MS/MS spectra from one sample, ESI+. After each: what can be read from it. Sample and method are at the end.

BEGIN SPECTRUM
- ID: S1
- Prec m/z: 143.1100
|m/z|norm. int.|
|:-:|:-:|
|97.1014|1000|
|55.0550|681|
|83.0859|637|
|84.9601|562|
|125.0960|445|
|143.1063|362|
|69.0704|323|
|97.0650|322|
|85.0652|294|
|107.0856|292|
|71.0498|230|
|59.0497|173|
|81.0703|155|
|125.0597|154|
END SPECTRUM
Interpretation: No confident match or formula. RT 5.0 min.

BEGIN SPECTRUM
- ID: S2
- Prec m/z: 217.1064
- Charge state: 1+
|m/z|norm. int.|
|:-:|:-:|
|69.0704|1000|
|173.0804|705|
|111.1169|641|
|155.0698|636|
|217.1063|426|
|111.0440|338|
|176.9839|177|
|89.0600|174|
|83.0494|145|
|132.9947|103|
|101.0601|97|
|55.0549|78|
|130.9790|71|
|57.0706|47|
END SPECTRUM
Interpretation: C10H17O5+; most likely C10H16O5 as [M+H]+. No structure assigned. Confidence 0.88. RT 5.0 min.
Peak formulas, by exact mass: 55.0549 = C4H7+; 57.0706 = C4H9+; 69.0704 = C5H9+; 83.0494 = C5H7O+; 89.0600 = C4H9O2+; 101.0601 = C5H9O2+; 111.0440 = C6H7O2+; 111.1169 = C8H15+; 155.0698 = C8H11O3+ (C2H6O2 lost); 173.0804 = C8H13O4+ (C2H4O lost); 217.1063 = precursor
Candidates, with the chance of each: Lactone G (AA-DEG), O=C1CCCCC(=O)OCCOCCO1 as [M+H]+ 30%; bis(2-hydroxyethyl) hexanedioate, O=C(CCCCC(=O)OCCO)OCCO as [M+H-H2O]+ 10%; 6-[2-(2-hydroxyethoxy)ethoxy]-6-oxohexanoic acid, O=C(O)CCCCC(=O)OCCOCCO as [M+H-H2O]+ 3%; none of these 57%

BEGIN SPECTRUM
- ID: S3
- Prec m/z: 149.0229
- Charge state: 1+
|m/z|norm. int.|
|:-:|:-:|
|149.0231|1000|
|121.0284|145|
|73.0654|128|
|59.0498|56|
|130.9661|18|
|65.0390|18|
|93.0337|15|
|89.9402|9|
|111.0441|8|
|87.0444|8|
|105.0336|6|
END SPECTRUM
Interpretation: The ion is C8H5O3+. RT 5.0 min.

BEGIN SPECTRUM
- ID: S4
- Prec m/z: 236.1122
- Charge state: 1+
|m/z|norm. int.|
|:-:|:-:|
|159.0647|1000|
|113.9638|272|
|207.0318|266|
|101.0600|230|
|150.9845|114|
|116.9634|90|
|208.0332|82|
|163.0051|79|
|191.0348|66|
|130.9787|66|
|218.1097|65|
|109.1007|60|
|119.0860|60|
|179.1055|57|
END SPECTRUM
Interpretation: [M+NH4]+ of C9H14O6; best candidate, uncertain: triacetin, CC(=O)OCC(COC(C)=O)OC(C)=O. Confidence 0.56. RT 5.0 min.
Peak formulas, by exact mass: 101.0600 = C5H9O2+; 109.1007 = C8H13+; 159.0647 = C7H11O4+ (C2H7NO2 lost)
Candidates for C9H14O6 [M+NH4]+, with the chance of each: triacetin, CC(=O)OCC(COC(C)=O)OC(C)=O 56%; 1,1-diacetyloxypropan-2-yl acetate, CC(=O)OC(C)C(OC(C)=O)OC(C)=O 8%; none of these 36%

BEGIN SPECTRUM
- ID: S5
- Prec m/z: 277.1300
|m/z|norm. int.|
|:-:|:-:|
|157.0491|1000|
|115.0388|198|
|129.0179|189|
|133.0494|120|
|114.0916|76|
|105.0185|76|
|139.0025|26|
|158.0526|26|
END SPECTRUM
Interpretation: Low-mass fragments fit 115.0388 C5H7O3+, 114.0916 C6H12NO+, 105.0185 C3H5O4+. RT 5.0 min.

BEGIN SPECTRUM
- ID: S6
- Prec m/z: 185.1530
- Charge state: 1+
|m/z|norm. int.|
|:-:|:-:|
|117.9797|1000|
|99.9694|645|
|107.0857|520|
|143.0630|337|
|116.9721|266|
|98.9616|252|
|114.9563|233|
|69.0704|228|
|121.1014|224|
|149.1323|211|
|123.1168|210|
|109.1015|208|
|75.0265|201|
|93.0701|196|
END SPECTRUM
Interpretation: C11H21O2+; most likely C11H20O2 as [M+H]+. No structure assigned. Much of the strong signal is not assigned to this ion. RT 5.0 min.

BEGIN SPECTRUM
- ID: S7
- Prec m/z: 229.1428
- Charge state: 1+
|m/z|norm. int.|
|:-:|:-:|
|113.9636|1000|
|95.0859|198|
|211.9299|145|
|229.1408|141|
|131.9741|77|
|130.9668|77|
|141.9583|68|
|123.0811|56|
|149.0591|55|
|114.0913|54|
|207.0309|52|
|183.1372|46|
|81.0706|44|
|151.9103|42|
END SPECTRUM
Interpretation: The ion is C12H21O4+. This ion alone may not settle the call. Much of the strong signal is not assigned to this ion. RT 5.0 min.

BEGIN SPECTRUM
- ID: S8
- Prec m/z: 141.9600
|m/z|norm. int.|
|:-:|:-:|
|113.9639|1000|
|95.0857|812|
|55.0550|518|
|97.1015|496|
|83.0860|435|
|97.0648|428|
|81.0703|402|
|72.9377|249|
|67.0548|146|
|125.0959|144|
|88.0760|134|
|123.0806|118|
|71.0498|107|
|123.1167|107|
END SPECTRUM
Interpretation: Not annotated. RT 5.0 min.

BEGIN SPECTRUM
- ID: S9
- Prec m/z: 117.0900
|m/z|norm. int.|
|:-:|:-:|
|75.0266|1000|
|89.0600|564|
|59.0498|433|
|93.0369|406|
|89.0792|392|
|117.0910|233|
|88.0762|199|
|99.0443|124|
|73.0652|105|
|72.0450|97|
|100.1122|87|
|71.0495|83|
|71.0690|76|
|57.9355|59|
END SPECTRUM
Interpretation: C6H13O2+; most likely C6H12O2 as [M+H]+. No structure assigned. Much of the strong signal is not assigned to this ion. RT 5.0 min.

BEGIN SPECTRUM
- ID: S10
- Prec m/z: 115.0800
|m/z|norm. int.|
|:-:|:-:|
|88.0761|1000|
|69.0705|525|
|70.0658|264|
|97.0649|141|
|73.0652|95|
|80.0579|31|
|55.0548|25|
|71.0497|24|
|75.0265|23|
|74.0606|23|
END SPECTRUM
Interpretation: No annotation. RT 5.1 min.

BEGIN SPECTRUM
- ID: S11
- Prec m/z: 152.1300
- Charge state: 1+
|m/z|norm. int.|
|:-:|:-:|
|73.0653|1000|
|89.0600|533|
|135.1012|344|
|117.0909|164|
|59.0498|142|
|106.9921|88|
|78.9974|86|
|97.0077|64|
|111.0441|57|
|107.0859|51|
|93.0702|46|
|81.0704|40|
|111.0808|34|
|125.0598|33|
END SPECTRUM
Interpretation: Low-mass fragments fit 107.0859 C8H11+. RT 5.1 min.

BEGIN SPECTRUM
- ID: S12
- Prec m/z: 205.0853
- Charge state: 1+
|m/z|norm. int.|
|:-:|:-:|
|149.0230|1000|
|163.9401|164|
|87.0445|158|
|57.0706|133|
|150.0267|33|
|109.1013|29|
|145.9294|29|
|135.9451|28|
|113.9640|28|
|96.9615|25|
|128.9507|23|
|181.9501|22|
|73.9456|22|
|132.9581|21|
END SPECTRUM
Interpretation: The ion is C12H13O3+. This scan alone may not settle the call. Confidence 0.94. RT 5.1 min.
Peak formulas, by exact mass: 57.0706 = C4H9+; 87.0445 = C4H7O2+; 149.0230 = C8H5O3+ (C4H8 lost)
Candidates, with the chance of each: Monobutyl phthalate, CCCCOC(=O)c1ccccc1C(=O)O as [M+H-H2O]+ 20%; 5-butan-2-yl-2-benzofuran-1,3-dione, CCC(C)c1ccc2c(c1)C(=O)OC2=O as [M+H]+ 4%; none of these 76%

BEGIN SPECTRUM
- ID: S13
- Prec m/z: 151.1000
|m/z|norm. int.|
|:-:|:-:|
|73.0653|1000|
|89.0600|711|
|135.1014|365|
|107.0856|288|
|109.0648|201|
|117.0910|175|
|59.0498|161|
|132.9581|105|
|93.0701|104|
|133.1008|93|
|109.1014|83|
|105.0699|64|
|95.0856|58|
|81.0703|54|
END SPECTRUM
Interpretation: Low-mass fragments fit 109.1014 C8H13+, 107.0856 C8H11+, 105.0699 C8H9+, 95.0856 C7H11+, 93.0701 C7H9+, 81.0703 C6H9+. RT 5.1 min.

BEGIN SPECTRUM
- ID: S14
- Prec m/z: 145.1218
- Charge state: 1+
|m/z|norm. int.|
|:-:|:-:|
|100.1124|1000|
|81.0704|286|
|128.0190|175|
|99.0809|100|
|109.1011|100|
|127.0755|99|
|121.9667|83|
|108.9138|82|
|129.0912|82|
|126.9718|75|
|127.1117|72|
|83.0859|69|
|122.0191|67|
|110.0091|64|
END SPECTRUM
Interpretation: C8H17O2+; most likely C8H16O2 as [M+H]+. No structure assigned. Much of the strong signal is not assigned to this ion. RT 5.1 min.

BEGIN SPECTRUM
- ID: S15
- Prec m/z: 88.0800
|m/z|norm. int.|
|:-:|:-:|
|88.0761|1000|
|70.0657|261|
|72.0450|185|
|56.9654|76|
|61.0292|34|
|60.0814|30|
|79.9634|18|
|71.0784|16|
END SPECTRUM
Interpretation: No annotation. RT 5.1 min.

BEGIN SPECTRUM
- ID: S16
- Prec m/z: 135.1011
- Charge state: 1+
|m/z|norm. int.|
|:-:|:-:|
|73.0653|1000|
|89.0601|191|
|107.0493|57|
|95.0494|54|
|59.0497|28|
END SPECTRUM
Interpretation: Likely 2-(2-Ethoxyethoxy)ethanol, CCOCCOCCO (C6H14O3, [M+H]+). Class: Organooxygen compounds. Confidence 0.80. RT 5.1 min.
Peak formulas, by exact mass: 73.0653 = C4H9O+ (*CCOCC); 89.0601 = C4H9O2+ (C2H6O lost)
Candidates for C6H14O3 [M+H]+, with the chance of each: 2-(2-Ethoxyethoxy)ethanol, CCOCCOCCO 80%; none of these 20%

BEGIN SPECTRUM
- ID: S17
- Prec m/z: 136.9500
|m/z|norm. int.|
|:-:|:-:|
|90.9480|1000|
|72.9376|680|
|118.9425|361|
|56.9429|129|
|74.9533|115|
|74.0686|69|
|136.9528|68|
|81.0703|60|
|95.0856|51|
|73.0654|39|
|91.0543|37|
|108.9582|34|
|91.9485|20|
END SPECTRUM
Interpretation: Likely inorganic or metal-containing ion. Confidence 0.80. RT 5.1 min.

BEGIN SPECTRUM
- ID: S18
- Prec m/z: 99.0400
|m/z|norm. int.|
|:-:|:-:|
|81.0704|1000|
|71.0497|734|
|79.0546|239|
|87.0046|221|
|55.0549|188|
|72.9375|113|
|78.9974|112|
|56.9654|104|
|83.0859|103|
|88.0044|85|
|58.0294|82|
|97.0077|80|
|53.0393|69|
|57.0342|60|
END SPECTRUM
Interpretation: Unassigned. RT 5.1 min.

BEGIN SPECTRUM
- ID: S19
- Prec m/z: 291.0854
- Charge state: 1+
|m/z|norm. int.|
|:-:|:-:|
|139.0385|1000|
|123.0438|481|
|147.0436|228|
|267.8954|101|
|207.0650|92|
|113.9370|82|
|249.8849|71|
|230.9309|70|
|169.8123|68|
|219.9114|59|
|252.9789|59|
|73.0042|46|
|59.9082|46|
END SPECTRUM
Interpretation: Likely epicatechin, Oc1cc(O)c2c(c1)OC(c1ccc(O)c(O)c1)C(O)C2 (C15H14O6, [M+H]+). Class: Flavonoids. Confidence 0.80. RT 5.1 min.
Peak formulas, by exact mass: 123.0438 = C7H7O2+; 139.0385 = C7H7O3+; 147.0436 = C9H7O2+; 207.0650 = C11H11O4+ (C4H4O2 lost)
Candidates for C15H14O6 [M+H]+, with the chance of each: epicatechin, Oc1cc(O)c2c(c1)OC(c1ccc(O)c(O)c1)C(O)C2 80%; none of these 20%

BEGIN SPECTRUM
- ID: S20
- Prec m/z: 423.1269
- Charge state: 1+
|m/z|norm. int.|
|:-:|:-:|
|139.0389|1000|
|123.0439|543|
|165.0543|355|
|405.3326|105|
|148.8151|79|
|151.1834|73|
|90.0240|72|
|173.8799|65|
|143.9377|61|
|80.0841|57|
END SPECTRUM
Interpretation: [M+H]+ of C20H22O10; a weak lead is Oc1ccc(C2Oc3cc(OC4OCC(O)C(O)C4O)cc(O)c3CC2O)cc1O or something close to it. Class: Flavonoids. Confidence 0.70. RT 5.1 min.
Peak formulas, by exact mass: 123.0439 = C7H7O2+; 139.0389 = C7H7O3+; 165.0543 = C9H9O3+
Candidates for C20H22O10 [M+H]+, with the chance of each: OCC1OC(Oc2cc(O)c3c(c2)OC(c2ccc(O)c(O)c2)C(O)C3)C(O)C1O 30%; Oc1ccc(C2Oc3cc(OC4OCC(O)C(O)C4O)cc(O)c3CC2O)cc1O 28%; OCC1OC(OC2Cc3c(O)cc(O)cc3OC2c2ccc(O)c(O)c2)C(O)C1O 5%; Oc1cc(OC2OCC(O)C(O)C2O)c2c(c1)OC(c1ccc(O)c(O)c1)C(O)C2 3%; none of these 34%

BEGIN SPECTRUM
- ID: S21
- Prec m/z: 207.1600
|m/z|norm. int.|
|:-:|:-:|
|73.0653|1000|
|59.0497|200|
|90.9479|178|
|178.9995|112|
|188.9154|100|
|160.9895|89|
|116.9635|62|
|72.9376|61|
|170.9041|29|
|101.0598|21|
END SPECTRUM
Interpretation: C10H23O4+; most likely C10H22O4 as [M+H]+. No structure assigned. This scan alone may not settle the call. Confidence 0.77. RT 5.1 min.
Peak formulas, by exact mass: 59.0497 = C3H7O+; 73.0653 = C4H9O+
Candidates for C10H22O4 [M+H]+, with the chance of each: COCC(C)OCC(C)OCC(C)O 30%; 2-[2-(2-methoxypropoxy)propoxy]propan-1-ol, COC(C)COC(C)COC(C)CO 6%; 1-[2-(2-methoxypropoxy)propoxy]propan-2-ol, COC(C)COC(C)COCC(C)O 3%; none of these 61%

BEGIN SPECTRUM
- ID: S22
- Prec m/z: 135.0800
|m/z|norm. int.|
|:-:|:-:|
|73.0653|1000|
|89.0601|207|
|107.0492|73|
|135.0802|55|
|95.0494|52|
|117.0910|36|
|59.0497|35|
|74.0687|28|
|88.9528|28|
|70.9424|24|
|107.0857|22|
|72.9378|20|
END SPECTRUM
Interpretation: The ion is C9H11O+. RT 5.1 min.

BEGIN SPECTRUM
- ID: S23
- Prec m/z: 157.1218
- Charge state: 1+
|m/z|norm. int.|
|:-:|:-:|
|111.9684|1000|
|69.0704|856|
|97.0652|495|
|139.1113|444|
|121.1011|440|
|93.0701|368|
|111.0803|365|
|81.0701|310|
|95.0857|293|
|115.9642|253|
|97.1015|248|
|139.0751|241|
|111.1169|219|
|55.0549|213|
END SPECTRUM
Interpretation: C9H17O2+; most likely C9H16O2 as [M+H]+. No structure assigned. Confidence 0.98. RT 5.2 min.
Peak formulas, by exact mass: 55.0549 = C4H7+; 69.0704 = C5H9+ (C4H8O2 lost); 81.0701 = C6H9+ (C3H8O2 lost); 93.0701 = C7H9+ (C2H8O2 lost); 95.0857 = C7H11+ (C2H6O2 lost); 97.0652 = C6H9O+ (C3H8O lost); 97.1015 = C7H13+ (C2H4O2 lost); 111.0803 = C7H11O+ (C2H6O lost); 111.1169 = C8H15+ (CH2O2 lost); 121.1011 = C9H13+ (2 H2O lost); 139.1113 = C9H15O+ (H2O lost)
Candidates for C9H16O2 [M+H]+, with the chance of each: Delta-nonalactone, CCCCC1CCCC(=O)O1 11%; Hept-trans-2-en-1-yl acetate, CCCCC=CCOC(C)=O 7%; Allyl hexanoate, C=CCOC(=O)CCCCC 7%; hex-2-en-1-yl propanoate, CCCC=CCOC(=O)CC 4%; none of these 71%

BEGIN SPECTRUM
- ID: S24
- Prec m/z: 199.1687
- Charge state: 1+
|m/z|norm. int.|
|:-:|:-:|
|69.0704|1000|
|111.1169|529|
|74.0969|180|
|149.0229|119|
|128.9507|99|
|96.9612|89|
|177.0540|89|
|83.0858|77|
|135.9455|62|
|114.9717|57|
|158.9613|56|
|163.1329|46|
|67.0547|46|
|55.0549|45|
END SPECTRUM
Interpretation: C12H23O2+; most likely C12H22O2 as [M+H]+. No structure assigned. Confidence 0.88. RT 5.2 min.
Peak formulas, by exact mass: 55.0549 = C4H7+; 67.0547 = C5H7+; 69.0704 = C5H9+; 83.0858 = C6H11+; 111.1169 = C8H15+ (C4H8O2 lost)

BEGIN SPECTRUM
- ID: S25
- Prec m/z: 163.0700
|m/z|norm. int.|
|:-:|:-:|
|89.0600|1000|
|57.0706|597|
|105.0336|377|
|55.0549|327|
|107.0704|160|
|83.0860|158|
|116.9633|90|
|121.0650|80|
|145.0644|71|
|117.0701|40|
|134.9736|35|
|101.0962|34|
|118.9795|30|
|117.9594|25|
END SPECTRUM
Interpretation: Low-mass fragments fit 107.0704 C4H11O3+, 89.0600 C4H9O2+. RT 5.2 min.

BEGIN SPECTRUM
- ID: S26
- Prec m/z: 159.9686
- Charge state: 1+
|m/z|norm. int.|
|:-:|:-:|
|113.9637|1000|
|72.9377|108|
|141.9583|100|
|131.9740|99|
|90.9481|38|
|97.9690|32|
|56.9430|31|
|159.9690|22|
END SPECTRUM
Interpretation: Likely inorganic or metal-containing ion. Confidence 0.80. RT 5.2 min.

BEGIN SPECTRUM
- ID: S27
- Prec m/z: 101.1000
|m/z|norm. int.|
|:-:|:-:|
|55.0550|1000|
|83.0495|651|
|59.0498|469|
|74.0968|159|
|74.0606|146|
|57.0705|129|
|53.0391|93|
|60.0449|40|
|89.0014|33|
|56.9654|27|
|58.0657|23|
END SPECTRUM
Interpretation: Unassigned. RT 5.2 min.

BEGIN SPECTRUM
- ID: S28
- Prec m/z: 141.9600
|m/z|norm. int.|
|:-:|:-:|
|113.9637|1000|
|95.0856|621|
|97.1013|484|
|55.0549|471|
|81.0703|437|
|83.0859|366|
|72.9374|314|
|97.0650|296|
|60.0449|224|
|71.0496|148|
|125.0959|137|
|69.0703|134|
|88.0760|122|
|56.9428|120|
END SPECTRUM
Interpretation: Unassigned. RT 5.2 min.

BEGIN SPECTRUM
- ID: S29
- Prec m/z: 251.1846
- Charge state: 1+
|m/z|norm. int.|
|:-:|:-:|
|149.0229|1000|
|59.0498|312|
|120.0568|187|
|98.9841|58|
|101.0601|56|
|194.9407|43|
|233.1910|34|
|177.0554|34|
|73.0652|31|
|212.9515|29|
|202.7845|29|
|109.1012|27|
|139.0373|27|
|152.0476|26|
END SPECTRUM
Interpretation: Low-mass fragments fit 59.0498 C3H7O+. RT 5.2 min.

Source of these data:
The study covers: Bacteria, Fungi
Instrument: Q Exactive Plus
Preparation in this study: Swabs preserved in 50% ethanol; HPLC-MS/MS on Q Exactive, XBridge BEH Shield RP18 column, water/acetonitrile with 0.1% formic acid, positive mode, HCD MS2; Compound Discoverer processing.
Material: building material coupon swab
Setting: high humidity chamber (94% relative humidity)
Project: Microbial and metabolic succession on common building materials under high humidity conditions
